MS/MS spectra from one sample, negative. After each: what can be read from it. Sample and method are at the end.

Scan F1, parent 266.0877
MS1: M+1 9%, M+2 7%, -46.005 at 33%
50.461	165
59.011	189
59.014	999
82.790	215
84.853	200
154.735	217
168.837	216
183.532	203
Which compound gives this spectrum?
The ion is C9H16NO8-. A better scan would help confirm this. Much of the strong signal is not assigned to this ion. Eluted at 512 s. Collision energy 53.

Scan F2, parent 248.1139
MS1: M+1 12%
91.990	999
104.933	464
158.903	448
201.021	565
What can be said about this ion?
Ion formula probably C10H18NO6-. Much of the strong signal is not assigned to this ion. Eluted at 509 s. Collision energy 53.

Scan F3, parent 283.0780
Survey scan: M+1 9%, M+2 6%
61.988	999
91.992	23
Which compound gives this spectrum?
Ion formula probably C8H15N2O9-. A better scan would help confirm this. Confidence 0.77. Eluted at 518 s. Collision energy 53.

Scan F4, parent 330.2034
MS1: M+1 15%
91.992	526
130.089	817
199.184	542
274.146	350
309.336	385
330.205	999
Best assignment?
The ion is C15H28N3O5-. A better scan would help confirm this. Eluted at 508 s. Collision energy 53.

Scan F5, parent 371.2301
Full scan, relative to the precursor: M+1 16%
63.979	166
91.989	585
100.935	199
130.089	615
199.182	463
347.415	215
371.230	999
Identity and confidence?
Ion formula probably C17H31N4O5-. A better scan would help confirm this. Eluted at 515 s. Collision energy 53.

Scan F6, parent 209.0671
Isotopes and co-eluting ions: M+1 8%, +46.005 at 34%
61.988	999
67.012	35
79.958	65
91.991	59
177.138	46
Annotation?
Ion formula probably C7H13O7-. A better scan would help confirm this. Much of the strong signal is not assigned to this ion. Eluted at 512 s. Collision energy 53.

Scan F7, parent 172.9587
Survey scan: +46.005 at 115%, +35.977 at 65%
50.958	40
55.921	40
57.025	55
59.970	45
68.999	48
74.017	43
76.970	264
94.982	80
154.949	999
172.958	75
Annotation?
Reads as inorganic or metal-containing ion. Confidence 0.80. Eluted at 518 s. Collision energy 53.

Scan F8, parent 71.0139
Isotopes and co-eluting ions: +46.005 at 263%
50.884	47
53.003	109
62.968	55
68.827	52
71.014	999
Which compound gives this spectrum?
Likely formula C3H4O2 ([M-H]-, ion C3H3O2-). Eluted at 506 s. Collision energy 53.

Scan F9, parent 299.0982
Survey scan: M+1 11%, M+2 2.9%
52.925	190
59.014	874	C2H3O2-
71.014	235	C3H3O2-
101.026	356
113.026	225
187.190	231
244.142	228
253.094	999	C9H17O8- (loss of CH2O2)
279.162	246
Identity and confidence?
The ion is C10H19O10-. A better scan would help confirm this. Confidence 0.93. Eluted at 515 s. Collision energy 53.

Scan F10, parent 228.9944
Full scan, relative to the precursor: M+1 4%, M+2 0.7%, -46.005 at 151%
68.996	999	CF3- (loss of C3H3F3O4)
112.987	311
182.990	87	C3HF6O2- (loss of CH2O2)
Which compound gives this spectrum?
Ion formula probably C4H3F6O4-. Confidence 0.84. Eluted at 508 s. Collision energy 53.

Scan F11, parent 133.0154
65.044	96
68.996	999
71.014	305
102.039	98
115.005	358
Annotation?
Precursor loses H2O to 115.005. The spectrum may be mixed. Eluted at 512 s. Collision energy 53.

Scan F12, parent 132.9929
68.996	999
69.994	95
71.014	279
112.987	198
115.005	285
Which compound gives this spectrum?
No annotation. The spectrum may be mixed. Eluted at 512 s. Collision energy 53.

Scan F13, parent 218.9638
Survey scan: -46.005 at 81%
76.970	222	CHO2S- (loss of C2H6O5S)
91.989	55
91.995	24
94.981	40	CH3O3S- (loss of C2H4O4S)
112.990	23
154.949	999	C2H3O4S2- (loss of CH2O2 + H2O)
172.959	155	C2H5O5S2- (loss of CH2O2)
Annotation?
Ion formula probably C3H7O7S2-. Confidence 0.79. Eluted at 515 s. Collision energy 53.

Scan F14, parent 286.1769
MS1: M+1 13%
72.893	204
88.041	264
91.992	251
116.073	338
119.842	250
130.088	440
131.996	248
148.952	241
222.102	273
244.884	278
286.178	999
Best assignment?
Ion formula probably C13H24N3O4-. A better scan would help confirm this. Eluted at 515 s. Collision energy 53.

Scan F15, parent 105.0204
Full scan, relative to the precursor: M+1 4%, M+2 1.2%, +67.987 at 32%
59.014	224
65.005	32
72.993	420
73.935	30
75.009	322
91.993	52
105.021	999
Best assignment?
Precursor loses CH2O to 75.009, CH4O to 72.993. Eluted at 515 s. Collision energy 53.

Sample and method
MS platform: Thermo Q Exactive Orbitrap
Preparation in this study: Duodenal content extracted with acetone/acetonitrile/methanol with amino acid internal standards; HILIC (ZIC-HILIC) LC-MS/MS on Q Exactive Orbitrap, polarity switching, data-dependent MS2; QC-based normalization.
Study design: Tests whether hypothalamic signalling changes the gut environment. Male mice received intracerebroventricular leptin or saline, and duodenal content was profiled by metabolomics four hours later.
Run type: pooled QC
Sample: material: Duodenum; sample source: Quality Control; chromatography: HILIC; Merck SeQuant ZIC-HILIC (150 x 2.1 mm, 5 µm)
Study: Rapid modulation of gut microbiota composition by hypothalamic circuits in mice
